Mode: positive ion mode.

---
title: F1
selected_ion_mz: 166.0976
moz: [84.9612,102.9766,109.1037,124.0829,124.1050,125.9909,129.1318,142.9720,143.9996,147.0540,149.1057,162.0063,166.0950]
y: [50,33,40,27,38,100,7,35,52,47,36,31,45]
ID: Ion formula probably C8H12N3O+. This spectrum alone may not be enough to confirm it. Much of the strong signal is not assigned to this ion. tR 4.9 min.

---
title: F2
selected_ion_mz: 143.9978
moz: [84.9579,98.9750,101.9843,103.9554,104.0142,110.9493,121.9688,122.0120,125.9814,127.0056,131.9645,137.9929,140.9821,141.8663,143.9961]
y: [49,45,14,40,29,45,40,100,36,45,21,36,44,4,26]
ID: Reads as inorganic or metal-containing ion. This scan alone may not settle the call. (p = 0.74). tR 5.0 min.

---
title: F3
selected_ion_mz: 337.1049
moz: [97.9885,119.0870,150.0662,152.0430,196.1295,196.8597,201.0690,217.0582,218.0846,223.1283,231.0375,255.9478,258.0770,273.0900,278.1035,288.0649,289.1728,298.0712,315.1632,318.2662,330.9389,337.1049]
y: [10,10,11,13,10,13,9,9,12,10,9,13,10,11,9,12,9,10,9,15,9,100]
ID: Ion formula probably C18H18NaO5+. Another ion of the same compound would help confirm this. tR 4.9 min.

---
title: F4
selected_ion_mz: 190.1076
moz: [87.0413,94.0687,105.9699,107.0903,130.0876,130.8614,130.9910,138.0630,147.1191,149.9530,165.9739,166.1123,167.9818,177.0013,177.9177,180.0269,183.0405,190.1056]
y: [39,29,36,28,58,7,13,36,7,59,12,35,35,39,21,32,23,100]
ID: Ion formula probably C8H16NO4+. This scan alone may not settle the call. Much of the strong signal is not assigned to this ion. tR 5.0 min.

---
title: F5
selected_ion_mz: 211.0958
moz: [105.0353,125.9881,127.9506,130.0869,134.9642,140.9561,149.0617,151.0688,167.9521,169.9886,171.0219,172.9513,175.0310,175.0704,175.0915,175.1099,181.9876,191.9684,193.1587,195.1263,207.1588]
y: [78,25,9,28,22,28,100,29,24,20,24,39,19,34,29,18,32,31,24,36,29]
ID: Ion formula probably C11H15O4+. This scan alone may not settle the call. Much of the strong signal is not assigned to this ion. tR 4.9 min.

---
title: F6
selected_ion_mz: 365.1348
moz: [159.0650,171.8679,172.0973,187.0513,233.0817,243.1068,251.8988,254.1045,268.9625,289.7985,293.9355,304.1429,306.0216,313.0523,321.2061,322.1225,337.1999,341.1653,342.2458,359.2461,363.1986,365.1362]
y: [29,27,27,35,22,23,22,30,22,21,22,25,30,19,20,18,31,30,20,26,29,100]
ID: Ion formula probably C20H22NaO5+. Another ion of the same compound would help confirm this. Much of the strong signal is not assigned to this ion. tR 5.0 min.

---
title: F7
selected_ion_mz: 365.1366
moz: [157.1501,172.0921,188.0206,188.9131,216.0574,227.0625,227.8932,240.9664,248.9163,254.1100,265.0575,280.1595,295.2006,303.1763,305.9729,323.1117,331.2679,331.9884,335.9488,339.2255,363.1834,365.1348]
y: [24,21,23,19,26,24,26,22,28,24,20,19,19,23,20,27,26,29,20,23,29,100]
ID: Ion formula probably C20H22NaO5+. Another ion of the same compound would help confirm this. Much of the strong signal is not assigned to this ion. tR 5.0 min.

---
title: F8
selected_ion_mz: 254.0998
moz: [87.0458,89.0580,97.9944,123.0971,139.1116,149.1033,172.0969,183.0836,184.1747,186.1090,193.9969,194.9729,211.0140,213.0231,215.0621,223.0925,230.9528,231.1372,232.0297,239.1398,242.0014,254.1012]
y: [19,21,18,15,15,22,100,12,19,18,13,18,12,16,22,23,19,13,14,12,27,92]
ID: Ion formula probably C10H17NNaO5+. tR 5.1 min.

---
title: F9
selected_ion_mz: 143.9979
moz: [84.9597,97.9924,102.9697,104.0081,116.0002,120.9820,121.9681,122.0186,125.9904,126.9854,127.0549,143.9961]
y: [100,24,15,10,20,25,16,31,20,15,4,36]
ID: Reads as inorganic or metal-containing ion. (p = 0.80). tR 4.9 min.

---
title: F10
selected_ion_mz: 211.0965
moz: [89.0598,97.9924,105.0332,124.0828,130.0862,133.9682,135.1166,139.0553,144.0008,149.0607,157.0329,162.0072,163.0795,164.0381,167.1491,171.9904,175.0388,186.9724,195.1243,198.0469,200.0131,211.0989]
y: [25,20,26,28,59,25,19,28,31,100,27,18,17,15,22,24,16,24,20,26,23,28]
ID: Ion formula probably C11H15O4+. Much of the strong signal is not assigned to this ion. tR 4.8 min.

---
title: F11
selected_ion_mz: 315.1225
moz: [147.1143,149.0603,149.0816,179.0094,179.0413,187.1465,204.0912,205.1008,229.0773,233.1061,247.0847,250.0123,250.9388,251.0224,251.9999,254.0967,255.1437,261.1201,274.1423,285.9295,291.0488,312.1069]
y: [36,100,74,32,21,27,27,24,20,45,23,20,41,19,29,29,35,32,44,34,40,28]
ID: Ion formula probably C18H19O5+. This scan alone may not settle the call. Much of the strong signal is not assigned to this ion. tR 5.2 min.

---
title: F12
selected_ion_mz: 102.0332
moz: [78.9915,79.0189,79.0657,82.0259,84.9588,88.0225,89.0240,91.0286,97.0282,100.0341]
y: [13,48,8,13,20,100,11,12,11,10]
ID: Mass differences fit HF to 82.0259. tR 4.9 min.

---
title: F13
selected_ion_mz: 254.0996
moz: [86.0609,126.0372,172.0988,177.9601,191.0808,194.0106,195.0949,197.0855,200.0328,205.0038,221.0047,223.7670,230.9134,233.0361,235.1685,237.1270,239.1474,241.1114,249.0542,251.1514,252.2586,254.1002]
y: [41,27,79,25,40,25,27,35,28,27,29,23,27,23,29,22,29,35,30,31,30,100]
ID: Ion formula probably C10H17NNaO5+. This scan alone may not settle the call. Much of the strong signal is not assigned to this ion. tR 5.1 min.

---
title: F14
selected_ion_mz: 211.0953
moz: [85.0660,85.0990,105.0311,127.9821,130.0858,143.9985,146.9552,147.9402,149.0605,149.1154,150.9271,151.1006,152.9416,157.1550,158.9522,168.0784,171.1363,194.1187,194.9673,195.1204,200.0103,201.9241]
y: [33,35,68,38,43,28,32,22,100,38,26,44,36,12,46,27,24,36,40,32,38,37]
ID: Ion formula probably C11H15O4+. This scan alone may not settle the call. Much of the strong signal is not assigned to this ion. tR 5.2 min.

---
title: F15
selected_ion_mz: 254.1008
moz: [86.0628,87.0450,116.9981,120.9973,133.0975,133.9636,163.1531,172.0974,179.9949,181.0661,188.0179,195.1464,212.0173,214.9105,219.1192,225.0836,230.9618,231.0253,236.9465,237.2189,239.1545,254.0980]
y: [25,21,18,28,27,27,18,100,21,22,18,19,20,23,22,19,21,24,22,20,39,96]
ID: By mass alone: 87.0450 C4H7O2+. tR 5.0 min.

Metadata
Organism: Homo sapiens
Acquired on: maXis (Bruker Daltonics maXis series)
Preparation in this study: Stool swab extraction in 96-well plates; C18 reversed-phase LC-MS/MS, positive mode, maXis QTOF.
Material: human stool
Dataset: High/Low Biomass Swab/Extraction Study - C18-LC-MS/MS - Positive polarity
